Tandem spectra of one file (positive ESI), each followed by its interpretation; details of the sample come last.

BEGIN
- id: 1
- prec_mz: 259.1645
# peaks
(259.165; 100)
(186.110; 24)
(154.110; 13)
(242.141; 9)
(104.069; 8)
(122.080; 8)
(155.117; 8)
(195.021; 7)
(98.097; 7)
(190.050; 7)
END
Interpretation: Fragments with one fitting formula: 104.069 C4H10NO2+. No formula scored well. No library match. RT 1.2 min.

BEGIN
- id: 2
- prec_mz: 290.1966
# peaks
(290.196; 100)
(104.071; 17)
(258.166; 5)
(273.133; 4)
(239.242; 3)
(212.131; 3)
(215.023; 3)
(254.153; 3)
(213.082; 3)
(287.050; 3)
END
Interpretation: Best ion formula, uncertain: C14H28NO5+. RT 2.6 min.

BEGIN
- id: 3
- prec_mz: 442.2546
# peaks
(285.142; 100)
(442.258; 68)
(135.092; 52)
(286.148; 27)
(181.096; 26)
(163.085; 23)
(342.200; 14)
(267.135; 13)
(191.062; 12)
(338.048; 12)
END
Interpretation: No formula scored well. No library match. RT 2.6 min.

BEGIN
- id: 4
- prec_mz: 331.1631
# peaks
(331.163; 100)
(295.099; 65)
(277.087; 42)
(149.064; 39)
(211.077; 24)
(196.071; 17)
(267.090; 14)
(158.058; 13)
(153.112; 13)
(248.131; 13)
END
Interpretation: No formula scored well. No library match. RT 2.6 min.

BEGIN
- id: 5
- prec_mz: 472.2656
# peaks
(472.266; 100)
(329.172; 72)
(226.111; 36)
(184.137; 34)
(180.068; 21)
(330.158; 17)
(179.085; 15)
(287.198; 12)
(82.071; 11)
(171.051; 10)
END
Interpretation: No formula scored well. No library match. RT 2.6 min.

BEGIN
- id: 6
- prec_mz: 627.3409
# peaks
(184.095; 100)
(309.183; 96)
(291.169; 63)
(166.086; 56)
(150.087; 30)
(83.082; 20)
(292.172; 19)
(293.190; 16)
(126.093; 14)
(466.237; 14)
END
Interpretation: No formula scored well. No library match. RT 3.0 min.

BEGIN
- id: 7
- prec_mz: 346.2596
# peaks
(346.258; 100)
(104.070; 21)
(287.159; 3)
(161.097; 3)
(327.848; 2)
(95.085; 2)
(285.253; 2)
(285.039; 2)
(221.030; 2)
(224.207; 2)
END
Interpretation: Best ion formula, uncertain: C18H36NO5+. Estimated probability 0.55. RT 3.3 min.
Fragment ions: 95.085: C7H11+ | 104.070: C4H10NO2+ | 161.097: C11H13O+ | 346.258: C18H36NO5+ precursor

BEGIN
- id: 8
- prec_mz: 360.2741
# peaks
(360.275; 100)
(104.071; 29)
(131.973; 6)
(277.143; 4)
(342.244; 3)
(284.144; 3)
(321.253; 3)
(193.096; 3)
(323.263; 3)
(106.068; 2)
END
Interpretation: Best ion formula, uncertain: C19H38NO5+. Estimated probability 0.55. RT 3.5 min.
Fragment ions: 104.071: C4H10NO2+ | 360.275: C19H38NO5+ precursor

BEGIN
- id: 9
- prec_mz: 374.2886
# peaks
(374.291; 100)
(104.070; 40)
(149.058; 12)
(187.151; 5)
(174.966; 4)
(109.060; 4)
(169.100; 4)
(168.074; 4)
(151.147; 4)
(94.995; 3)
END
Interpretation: Fragments with one fitting formula: 169.100 C13H13+, 104.070 C4H10NO2+. No formula scored well. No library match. RT 3.6 min.

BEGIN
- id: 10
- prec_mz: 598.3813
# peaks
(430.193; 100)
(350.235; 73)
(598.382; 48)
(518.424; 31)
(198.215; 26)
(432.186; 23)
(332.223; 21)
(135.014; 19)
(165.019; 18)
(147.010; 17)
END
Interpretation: Losses from the precursor: SO3 to 518.424. No formula scored well. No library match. RT 3.7 min.

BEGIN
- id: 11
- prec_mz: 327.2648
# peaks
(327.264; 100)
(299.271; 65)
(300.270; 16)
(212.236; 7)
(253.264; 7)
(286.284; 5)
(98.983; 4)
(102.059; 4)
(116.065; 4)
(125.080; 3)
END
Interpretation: Best ion formula, uncertain: C18H35N2O3+. Estimated probability 0.53. RT 3.7 min.
Structure candidates, most likely first: CCCCCCCCCCCC(=O)NCCN(CCO)CC(=O)O as [M+H-H2O]+ (15%) | dodecyl 2-(3-oxopiperazin-2-yl)acetate, CCCCCCCCCCCCOC(=O)CC1NCCNC1=O as [M+H]+ (4%) | other (81%)
Fragment ions: 212.236: C14H30N+ | 253.264: C16H33N2+ (C2H2O3 lost) | 299.271: C17H35N2O2+ (CO lost) | 327.264: C18H35N2O3+ precursor

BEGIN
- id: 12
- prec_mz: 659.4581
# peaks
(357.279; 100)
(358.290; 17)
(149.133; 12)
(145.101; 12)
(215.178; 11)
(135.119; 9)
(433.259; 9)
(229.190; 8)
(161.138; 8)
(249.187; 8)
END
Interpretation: Fragments with one fitting formula: 149.133 C11H17+, 145.101 C11H13+. No formula scored well. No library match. RT 4.2 min.

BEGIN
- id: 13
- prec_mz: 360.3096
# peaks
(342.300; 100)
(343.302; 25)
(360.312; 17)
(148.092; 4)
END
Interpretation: Likely formula C20H41NO4 ([M+H]+, ion C20H42NO4+). A better scan would help confirm this. Estimated probability 0.72. RT 4.3 min.
Fragment ions: 342.300: C20H40NO3+ (H2O lost) | 360.312: C20H42NO4+ precursor

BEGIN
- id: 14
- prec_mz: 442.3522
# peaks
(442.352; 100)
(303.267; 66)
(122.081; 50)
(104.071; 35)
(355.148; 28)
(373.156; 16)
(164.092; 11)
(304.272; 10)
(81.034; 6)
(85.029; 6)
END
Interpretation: Candidate ion formulas, none certain: C25H48NO5+, score 0.85. If right, neutral C25H47NO5, [M+H]+. Under C25H48NO5+: main product ions: 164.092 C6H14NO4+, 122.081 C4H12NO3+, 104.071 C4H10NO2+, 85.029 C4H5O2+, 81.034 C5H5O+. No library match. RT 4.5 min.

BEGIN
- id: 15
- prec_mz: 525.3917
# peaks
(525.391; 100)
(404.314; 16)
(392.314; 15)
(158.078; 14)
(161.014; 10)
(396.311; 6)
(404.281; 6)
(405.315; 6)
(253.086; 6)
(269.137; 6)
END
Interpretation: No formula scored well. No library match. RT 4.5 min.
